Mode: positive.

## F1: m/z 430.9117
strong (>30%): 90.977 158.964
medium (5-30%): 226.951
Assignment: Likely salt cluster ion: C6H6O12Na7+. Confidence 0.84. Retention 703 s.

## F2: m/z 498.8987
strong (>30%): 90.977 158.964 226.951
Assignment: Likely salt cluster ion: C7H3O10F6Na6+. Confidence 0.96. Retention 704 s.

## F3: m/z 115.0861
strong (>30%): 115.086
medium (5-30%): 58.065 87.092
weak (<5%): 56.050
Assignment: Main product ions: 87.092 C4H11N2+, 58.065 C3H8N+, 56.050 C3H6N+. C5H11N2O+; most likely C5H10N2O as [M+H]+. No structure assigned. Confidence 0.90. Retention 705 s.
Ranked candidates for C5H10N2O [M+H]+: 1,3-Dimethyl-2-imidazolidinone, CN1CCN(C)C1=O 0.34; 1-methylpiperazin-2-one, CN1CCNCC1=O 0.07; something else 0.59

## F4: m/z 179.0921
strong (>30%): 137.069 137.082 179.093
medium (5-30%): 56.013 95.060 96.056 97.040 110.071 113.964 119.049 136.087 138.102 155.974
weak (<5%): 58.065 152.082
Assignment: Assigned ions: 137.082 C6H9N4+, 97.040 C4H5N2O+. Tentative composition C8H11N4O+. Confidence 0.80. Retention 705 s.

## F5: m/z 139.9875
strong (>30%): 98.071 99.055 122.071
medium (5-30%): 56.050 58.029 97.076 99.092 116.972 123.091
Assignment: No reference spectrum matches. No confident formula. Retention 706 s.

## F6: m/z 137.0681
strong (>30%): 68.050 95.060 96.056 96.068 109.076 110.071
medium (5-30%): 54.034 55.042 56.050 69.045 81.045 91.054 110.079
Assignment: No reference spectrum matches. No confident formula. By mass alone: 96.056 C4H6N3+, 95.060 C5H7N2+, 81.045 C4H5N2+, 69.045 C3H5N2+, 68.050 C4H6N+, 56.050 C3H6N+, 54.034 C3H4N+. Retention 706 s.

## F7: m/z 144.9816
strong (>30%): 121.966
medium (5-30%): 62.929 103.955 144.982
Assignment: Reads as inorganic or metal-containing ion. Confidence 0.80. Retention 706 s.

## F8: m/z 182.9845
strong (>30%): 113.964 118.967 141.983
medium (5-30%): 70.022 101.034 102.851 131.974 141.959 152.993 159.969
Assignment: Reads as inorganic or metal-containing ion. Confidence 0.80. Retention 706 s.

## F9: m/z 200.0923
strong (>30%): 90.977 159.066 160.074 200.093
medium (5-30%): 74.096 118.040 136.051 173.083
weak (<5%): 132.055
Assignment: Assigned ions: 159.066 C8H7N4+, 118.040 C6H4N3+. Composition C10H10N5+; not identified further. Confidence 0.95. Retention 707 s.

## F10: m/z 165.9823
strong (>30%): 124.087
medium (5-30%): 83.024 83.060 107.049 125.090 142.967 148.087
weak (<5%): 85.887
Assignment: Reads as inorganic or metal-containing ion. A better scan would help confirm this. Confidence 0.78. Retention 707 s.

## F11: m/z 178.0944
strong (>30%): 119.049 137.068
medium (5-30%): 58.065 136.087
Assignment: Tentative composition C7H13N3NaO+. A better scan would help confirm this. Confidence 0.72. Retention 708 s.

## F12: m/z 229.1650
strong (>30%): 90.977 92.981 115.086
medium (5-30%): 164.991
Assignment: Tentative composition C10H21N4O2+. Much of the strong signal is not assigned to this ion. Retention 709 s.

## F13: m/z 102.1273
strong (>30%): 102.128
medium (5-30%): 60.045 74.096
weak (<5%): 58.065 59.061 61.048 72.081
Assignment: Assigned ions: 74.096 C4H12N+, 72.081 C4H10N+, 58.065 C3H8N+. [M+H]+ of C6H15N, probably Triethylamine, CCN(CC)CC. Confidence 0.82. Retention 709 s.
Ranked candidates for C6H15N [M+H]+: Triethylamine, CCN(CC)CC 0.82; something else 0.18

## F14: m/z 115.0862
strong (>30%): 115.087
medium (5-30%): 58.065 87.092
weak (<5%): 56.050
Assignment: Fragment formulas: 87.092 C4H11N2+, 58.065 C3H8N+, 56.050 C3H6N+. C5H11N2O+; most likely C5H10N2O as [M+H]+. No structure assigned. Confidence 0.90. Retention 710 s.
Ranked candidates for C5H10N2O [M+H]+: 1,3-Dimethyl-2-imidazolidinone, CN1CCN(C)C1=O 0.34; 1-methylpiperazin-2-one, CN1CCNCC1=O 0.07; something else 0.59

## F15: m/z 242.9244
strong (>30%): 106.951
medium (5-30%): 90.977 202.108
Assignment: Likely salt cluster ion: C3HO4F3Na2K+. Confidence 0.97. Retention 712 s.

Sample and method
Species: Ursus arctos
Instrument: Q Exactive
Preparation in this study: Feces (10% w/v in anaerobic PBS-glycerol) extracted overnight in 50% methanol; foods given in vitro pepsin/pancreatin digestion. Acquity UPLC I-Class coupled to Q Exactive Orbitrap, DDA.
Material: feces
Extract: 50% methanol
Method: LC-MS/MS, Q Exactive, DDA
Dataset: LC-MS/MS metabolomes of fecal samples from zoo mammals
